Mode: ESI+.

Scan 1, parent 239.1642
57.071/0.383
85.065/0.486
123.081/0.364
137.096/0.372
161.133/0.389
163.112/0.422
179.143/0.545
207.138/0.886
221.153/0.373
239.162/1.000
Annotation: Neutral losses: H2O to 221.153, CH4O to 207.138, C2H4O2 to 179.143. Small ions: 163.112 C11H15O+, 161.133 C12H17+, 137.096 C9H13O+, 123.081 C8H11O+, 85.065 C5H9O+. No formula scored well. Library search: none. Retention time: 8.8 min.

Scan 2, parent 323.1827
95.086/0.033 C7H11+
107.086/0.042 C8H11+
109.101/0.036 C8H13+
119.086/0.038 C9H11+
157.101/0.033 C12H13+
203.107/0.047 C13H15O2+
231.138/0.035 C15H19O2+ (CH9NaO3 lost)
263.127/0.033
263.163/0.035 C14H24NaO3+ (C2H4O2 lost)
323.183/1.000 C16H28NaO5+ precursor
Annotation: Ion C16H28NaO5+, likely [M+Na]+ of C16H28O5; structure open. Another ion of the same compound would help confirm this. Retention time: 8.9 min.

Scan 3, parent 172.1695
57.071/0.054 C4H9+ (*CCCC)
69.070/0.014 C5H9+
71.086/0.021 C5H11+ (*CCCCC)
74.061/0.046 C3H8NO+ (C7H14 lost)
85.102/0.011 C6H13+ (*CCCCCC)
88.076/0.199 C4H10NO+ (*CCCC(N)=O)
102.092/0.104 C5H12NO+ (*CCCCC(N)=O)
116.107/0.032 C6H14NO+ (*CCCCCC(N)=O)
148.977/0.009
172.170/1.000 C10H22NO+ precursor
Annotation: [M+H]+ of C10H21NO, probably Decanamide, CCCCCCCCCC(N)=O. Class: Fatty Acyls. Retention time: 8.8 min.
Chance of each structure for C10H21NO [M+H]+: Decanamide, CCCCCCCCCC(N)=O 74%; not listed 26%

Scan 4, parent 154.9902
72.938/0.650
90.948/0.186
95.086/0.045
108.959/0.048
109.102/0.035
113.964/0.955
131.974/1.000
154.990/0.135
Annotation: Reads as inorganic or metal-containing ion. Retention time: 8.9 min.

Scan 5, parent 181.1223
93.070/0.117 C7H9+ (C4H8O2 lost)
107.086/0.130 C8H11+ (C3H6O2 lost)
121.065/0.094 C8H9O+ (C3H8O lost)
121.101/0.214 C9H13+ (C2H4O2 lost)
129.979/0.079
135.081/0.080 C9H11O+ (C2H6O lost)
135.117/0.083 C10H15+ (CH2O2 lost)
147.067/0.314
163.112/0.091 C11H15O+ (H2O lost)
181.122/1.000 C11H17O2+ precursor
Annotation: Ion C11H17O2+, likely [M+H]+ of C11H16O2; structure open. Retention time: 9.0 min.

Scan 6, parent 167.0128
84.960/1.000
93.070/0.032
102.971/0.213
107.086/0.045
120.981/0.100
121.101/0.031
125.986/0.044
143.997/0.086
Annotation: Reads as inorganic or metal-containing ion. Retention time: 9.1 min.

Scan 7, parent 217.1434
55.055/0.123 C4H7+
83.086/0.209 C6H11+
97.102/0.699 C7H13+
107.086/0.258 C8H11+
125.096/1.000 C8H13O+ (C3H8O3 lost)
135.081/0.191 C9H11O+ (C2H10O3 lost)
153.091/0.157 C9H13O2+ (C2H8O2 lost)
171.117/0.098
189.127/0.096
203.128/0.448 C10H19O4+ (CH2 lost)
Annotation: [M+H]+ of C11H20O4; best candidate, uncertain: Dimethyl azelate, COC(=O)CCCCCCCC(=O)OC. Class: Fatty Acyls. Retention time: 9.0 min.
Chance of each structure for C11H20O4 [M+H]+: Dimethyl azelate, COC(=O)CCCCCCCC(=O)OC 70%; 10-Methoxy-10-oxodecanoic acid, COC(=O)CCCCCCCCC(=O)O 4%; not listed 26%

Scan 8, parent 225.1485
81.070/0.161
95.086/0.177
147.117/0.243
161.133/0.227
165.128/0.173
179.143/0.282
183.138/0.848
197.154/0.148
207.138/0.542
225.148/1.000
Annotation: Neutral losses: H2O to 207.138, C2H2O to 183.138, CH2O2 to 179.143, CH2O2 + H2O to 161.133. Small ions: 165.128 C11H17O+, 161.133 C12H17+, 147.117 C11H15+, 95.086 C7H11+, 81.070 C6H9+. No formula scored well. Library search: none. Retention time: 9.1 min.

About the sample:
Source given for the study: environmental samples
Sample: extract: PPL solid-phase extraction; material: marine dissolved organic matter, PPL extract; method: laboratory 7
Project: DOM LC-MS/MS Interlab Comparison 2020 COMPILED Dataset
